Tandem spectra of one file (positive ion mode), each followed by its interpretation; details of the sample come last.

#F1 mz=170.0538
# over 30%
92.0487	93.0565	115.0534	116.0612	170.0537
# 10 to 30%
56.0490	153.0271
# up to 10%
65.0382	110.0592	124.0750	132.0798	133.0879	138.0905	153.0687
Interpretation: Mass differences fit NH3 to 153.0271. By mass alone: 92.0487 C6H6N+, 56.0490 C3H6N+. Formula: undetermined. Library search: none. Eluted at 685 s.

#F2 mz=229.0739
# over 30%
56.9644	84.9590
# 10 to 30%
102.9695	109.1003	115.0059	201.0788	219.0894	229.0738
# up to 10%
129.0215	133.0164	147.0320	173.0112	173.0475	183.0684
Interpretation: Likely calcium adduct ion: CaC9H17O4+. Eluted at 685 s.

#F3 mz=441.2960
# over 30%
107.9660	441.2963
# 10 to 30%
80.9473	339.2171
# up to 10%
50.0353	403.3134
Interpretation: Ion formula probably C26H42NaO4+. A better scan would help confirm this. Eluted at 685 s.

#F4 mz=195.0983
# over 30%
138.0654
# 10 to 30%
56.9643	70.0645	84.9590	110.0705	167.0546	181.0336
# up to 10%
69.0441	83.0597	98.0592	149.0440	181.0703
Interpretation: By mass alone: 138.0654 C6H8N3O+, 110.0705 C5H8N3+, 70.0645 C4H8N+. Candidate ion formulas, none certain: C7H11N6O+, score 0.11. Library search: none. Eluted at 685 s.

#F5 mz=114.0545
# over 30%
68.0490 [C4H6N+]	70.0646 [C4H8N+]	84.0802	86.0707	114.0543 [C5H8NO2+ precursor]
# 10 to 30%
55.0174 [C3H3O+]	55.0539 [C4H7+]	69.0693	71.0315	71.0486 [C4H7O+]	72.0438 [C3H6NO+]	79.0536	82.0281 [C4H4NO+]	86.0594 [C4H8NO+]
Interpretation: C5H8NO2+; most likely C5H7NO2 as [M+H]+. No structure assigned. Eluted at 685 s.

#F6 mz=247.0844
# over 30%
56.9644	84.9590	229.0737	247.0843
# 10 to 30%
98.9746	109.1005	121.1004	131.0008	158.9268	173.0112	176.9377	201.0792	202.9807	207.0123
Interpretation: Likely calcium adduct ion: CaC9H19O5+. Eluted at 686 s.

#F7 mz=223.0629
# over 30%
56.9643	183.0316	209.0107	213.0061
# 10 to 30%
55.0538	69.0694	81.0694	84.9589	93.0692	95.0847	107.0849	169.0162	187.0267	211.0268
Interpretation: Likely calcium adduct ion: CaC10H15O3+. Eluted at 686 s.

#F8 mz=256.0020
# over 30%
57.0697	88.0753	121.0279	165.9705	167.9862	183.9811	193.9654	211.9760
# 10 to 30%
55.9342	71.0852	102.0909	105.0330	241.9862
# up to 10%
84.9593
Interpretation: Likely iron adduct ion: FeC9H12O5+. Eluted at 687 s.

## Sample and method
Source: Homo sapiens
Acquired on: Orbitrap Fusion Lumos
Material: plasma (NIST SRM 1950)
Method: C18 HSS T3, positive mode
Extract: cold ethanol protein precipitation
Study: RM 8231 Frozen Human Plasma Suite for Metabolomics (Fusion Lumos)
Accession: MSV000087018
